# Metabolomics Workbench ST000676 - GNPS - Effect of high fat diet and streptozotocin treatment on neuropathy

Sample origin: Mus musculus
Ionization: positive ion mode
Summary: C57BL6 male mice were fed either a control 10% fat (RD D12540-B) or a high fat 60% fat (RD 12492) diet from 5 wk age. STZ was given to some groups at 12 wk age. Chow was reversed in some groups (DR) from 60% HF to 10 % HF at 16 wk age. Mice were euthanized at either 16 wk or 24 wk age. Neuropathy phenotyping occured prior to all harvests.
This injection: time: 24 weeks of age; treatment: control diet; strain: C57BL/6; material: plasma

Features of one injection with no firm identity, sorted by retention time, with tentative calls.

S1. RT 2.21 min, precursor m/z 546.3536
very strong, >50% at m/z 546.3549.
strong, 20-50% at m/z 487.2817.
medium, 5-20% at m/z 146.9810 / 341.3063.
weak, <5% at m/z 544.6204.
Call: Likely the lipid LPC 18:0 (C26H54NO7P, [M+Na]+).
Assigned peaks: 546.3549 C26H54NNaO7P+ (precursor); 487.2817 C23H45NaO7P+; 341.3063 C21H41O3+; 146.9810 C2H5NaO4P+

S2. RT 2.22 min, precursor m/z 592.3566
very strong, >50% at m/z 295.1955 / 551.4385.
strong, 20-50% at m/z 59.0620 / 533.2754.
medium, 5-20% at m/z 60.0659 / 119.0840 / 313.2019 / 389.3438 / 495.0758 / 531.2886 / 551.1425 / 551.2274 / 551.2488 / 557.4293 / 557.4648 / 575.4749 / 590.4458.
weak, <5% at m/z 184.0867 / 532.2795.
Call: Best ion formula, uncertain: C27H56NNaO9P+. Another ion of the same compound would help confirm this.

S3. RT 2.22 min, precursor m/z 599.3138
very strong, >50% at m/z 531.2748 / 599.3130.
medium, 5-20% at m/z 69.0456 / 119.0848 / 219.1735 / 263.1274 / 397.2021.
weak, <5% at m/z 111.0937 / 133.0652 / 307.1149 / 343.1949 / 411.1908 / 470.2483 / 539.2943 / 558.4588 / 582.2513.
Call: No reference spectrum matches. No formula scored well. By mass alone: 119.0848 C9H11+, 69.0456 C3H5N2+.

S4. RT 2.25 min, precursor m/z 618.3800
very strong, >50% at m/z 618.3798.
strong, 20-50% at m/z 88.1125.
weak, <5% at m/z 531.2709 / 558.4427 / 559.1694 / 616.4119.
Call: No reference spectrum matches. Ranked ion formulas (unconfirmed): C31H57NO9P+ (score 0.11, explains 69%). By mass alone: 88.1125 C5H14N+.

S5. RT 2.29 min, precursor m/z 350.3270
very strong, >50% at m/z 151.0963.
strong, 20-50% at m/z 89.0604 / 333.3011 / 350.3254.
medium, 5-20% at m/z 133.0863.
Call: Tentatively 2-[2-(2-tridecoxyethoxy)ethoxy]ethanol, CCCCCCCCCCCCCOCCOCCOCCO or a related isomer (C19H40O4, [M+NH4]+). Class: Organooxygen compounds.
Possible structures for C19H40O4 [M+NH4]+ (probability): 2-[2-(2-tridecoxyethoxy)ethoxy]ethanol, CCCCCCCCCCCCCOCCOCCOCCO: 0.51; not listed: 0.49
Assigned peaks: 350.3254 C19H44NO4+ (precursor); 333.3011 C19H41O4+; 151.0963 C6H15O4+

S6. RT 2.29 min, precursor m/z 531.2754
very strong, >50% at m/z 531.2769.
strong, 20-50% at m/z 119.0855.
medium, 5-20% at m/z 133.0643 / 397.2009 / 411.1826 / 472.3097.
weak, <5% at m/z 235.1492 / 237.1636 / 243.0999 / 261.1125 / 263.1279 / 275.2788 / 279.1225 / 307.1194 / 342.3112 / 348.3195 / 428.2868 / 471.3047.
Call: Best ion formula, uncertain: C33H39O6+. Another ion of the same compound would help confirm this.
Assigned peaks: 531.2769 C33H39O6+ (precursor); 411.1826 C24H27O6+; 397.2009 C24H29O5+; 307.1194 C16H19O6+; 263.1279 C15H19O4+; 243.0999 C15H15O3+; 235.1492 C18H19+; 133.0643 C9H9O+; 119.0855 C9H11+

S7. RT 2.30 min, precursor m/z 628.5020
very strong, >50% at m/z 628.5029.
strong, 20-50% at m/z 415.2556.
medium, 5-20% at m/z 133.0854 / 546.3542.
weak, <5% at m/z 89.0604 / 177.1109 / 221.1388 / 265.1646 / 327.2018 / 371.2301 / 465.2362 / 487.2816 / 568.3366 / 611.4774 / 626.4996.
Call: C32H70NO10+; most likely C32H66O10 as [M+NH4]+. No structure assigned. Class: Organooxygen compounds.
Possible structures for C32H66O10 [M+NH4]+ (probability): CCCCCCCCCCCCCCOCCOCCOCCOCCOCCOCCOCCOCCOCCO: 0.44; CCCCCCCCCCCCC(C)OCCOCCOCCOCCOCCOCCOCCOCCOCCO (in silico): 0.03; not listed: 0.53
Assigned peaks: 415.2556 C18H39O10+; 221.1388 C10H21O5+; 177.1109 C8H17O4+; 133.0854 C6H13O3+; 89.0604 C4H9O2+

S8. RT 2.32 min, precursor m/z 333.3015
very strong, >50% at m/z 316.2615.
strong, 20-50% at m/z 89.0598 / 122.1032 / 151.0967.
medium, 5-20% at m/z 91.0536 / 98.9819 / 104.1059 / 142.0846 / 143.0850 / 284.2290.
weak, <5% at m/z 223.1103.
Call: Best ion formula, uncertain: C19H41O4+.

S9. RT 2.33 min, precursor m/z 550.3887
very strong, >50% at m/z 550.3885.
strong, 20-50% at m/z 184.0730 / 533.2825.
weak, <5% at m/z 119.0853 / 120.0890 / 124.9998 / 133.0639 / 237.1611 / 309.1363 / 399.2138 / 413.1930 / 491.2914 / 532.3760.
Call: Likely the lipid LPC 20:1 (C28H56NO7P, [M+H]+).
Assigned peaks: 550.3885 C28H57NO7P+ (precursor); 532.3760 C28H55NO6P+; 184.0730 C5H15NO4P+; 119.0853 C9H11+

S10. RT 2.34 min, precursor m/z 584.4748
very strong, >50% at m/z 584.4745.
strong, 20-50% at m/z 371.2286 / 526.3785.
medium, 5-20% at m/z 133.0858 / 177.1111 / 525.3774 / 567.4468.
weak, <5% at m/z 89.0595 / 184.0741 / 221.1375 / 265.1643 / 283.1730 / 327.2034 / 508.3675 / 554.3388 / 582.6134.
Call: Tentatively CCCCCCCCCCCCCCOCCOCCOCCOCCOCCOCCOCCOCCO or a related isomer (C30H62O9, [M+NH4]+).
Possible structures for C30H62O9 [M+NH4]+ (probability): CCCCCCCCCCCCCCOCCOCCOCCOCCOCCOCCOCCOCCO: 0.39; CCCCCCCCCCCCC(C)OCCOCCOCCOCCOCCOCCOCCOCCO (in silico): 0.05; not listed: 0.56
Assigned peaks: 584.4745 C30H66NO9+ (precursor); 567.4468 C30H63O9+; 371.2286 C16H35O9+; 327.2034 C14H31O8+; 221.1375 C10H21O5+; 177.1111 C8H17O4+; 133.0858 C6H13O3+; 89.0595 C4H9O2+

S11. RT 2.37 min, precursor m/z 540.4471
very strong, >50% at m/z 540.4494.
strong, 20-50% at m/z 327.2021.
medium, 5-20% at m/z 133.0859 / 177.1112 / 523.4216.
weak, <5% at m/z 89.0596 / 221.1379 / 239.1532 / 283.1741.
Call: C28H62NO8+; most likely C28H58O8 as [M+NH4]+. No structure assigned.
Possible structures for C28H58O8 [M+NH4]+ (probability): CCCCCCCCCCCCCCOCCOCCOCCOCCOCCOCCOCCO: 0.26; CCCCCCCCCCCCC(C)OCCOCCOCCOCCOCCOCCOCCO (in silico): 0.06; not listed: 0.68
Assigned peaks: 540.4494 C28H62NO8+ (precursor); 523.4216 C28H59O8+; 327.2021 C14H31O8+

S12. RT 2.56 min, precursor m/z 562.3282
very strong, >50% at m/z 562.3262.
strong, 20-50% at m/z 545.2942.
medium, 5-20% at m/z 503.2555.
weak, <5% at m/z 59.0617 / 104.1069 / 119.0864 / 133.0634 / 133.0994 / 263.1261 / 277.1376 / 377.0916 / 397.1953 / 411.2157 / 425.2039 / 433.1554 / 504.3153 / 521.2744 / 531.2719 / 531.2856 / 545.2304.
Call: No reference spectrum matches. No formula scored well. By mass alone: 119.0864 C9H11+, 104.1069 C5H14NO+.

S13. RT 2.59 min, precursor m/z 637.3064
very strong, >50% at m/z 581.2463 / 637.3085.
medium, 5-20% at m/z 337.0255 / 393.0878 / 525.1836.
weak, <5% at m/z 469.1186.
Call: Best ion formula, uncertain: C33H51O8P2+. Another ion of the same compound would help confirm this.
Assigned peaks: 637.3085 C33H51O8P2+ (precursor); 581.2463 C29H43O8P2+; 525.1836 C25H35O8P2+; 469.1186 C21H27O8P2+; 393.0878 C15H23O8P2+

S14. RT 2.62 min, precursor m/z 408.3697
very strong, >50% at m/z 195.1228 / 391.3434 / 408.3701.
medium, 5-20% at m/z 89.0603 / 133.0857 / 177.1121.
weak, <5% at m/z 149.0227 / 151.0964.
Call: Tentatively 2-[2-[2-(2-tetradecoxyethoxy)ethoxy]ethoxy]ethanol, CCCCCCCCCCCCCCOCCOCCOCCOCCO or a related isomer (C22H46O5, [M+NH4]+). Class: Organooxygen compounds.
Possible structures for C22H46O5 [M+NH4]+ (probability): 2-[2-[2-(2-tetradecoxyethoxy)ethoxy]ethoxy]ethanol, CCCCCCCCCCCCCCOCCOCCOCCOCCO: 0.51; not listed: 0.49
Assigned peaks: 408.3701 C22H50NO5+ (precursor); 391.3434 C22H47O5+; 195.1228 C8H19O5+; 151.0964 C6H15O4+

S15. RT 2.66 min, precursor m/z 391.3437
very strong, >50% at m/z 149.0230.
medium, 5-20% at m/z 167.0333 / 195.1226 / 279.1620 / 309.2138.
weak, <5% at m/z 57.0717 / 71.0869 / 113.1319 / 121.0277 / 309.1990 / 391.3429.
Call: The ion is C22H47O5+. Another ion of the same compound would help confirm this.

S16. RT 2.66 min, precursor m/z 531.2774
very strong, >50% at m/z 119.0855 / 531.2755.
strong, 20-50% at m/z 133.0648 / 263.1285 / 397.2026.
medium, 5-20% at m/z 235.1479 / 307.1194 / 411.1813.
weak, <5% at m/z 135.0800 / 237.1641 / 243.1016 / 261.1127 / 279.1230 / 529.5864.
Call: Best ion formula, uncertain: C33H39O6+. Another ion of the same compound would help confirm this.
Assigned peaks: 531.2755 C33H39O6+ (precursor); 411.1813 C24H27O6+; 397.2026 C24H29O5+; 307.1194 C16H19O6+; 263.1285 C15H19O4+; 243.1016 C15H15O3+; 235.1479 C18H19+; 133.0648 C9H9O+; 119.0855 C9H11+
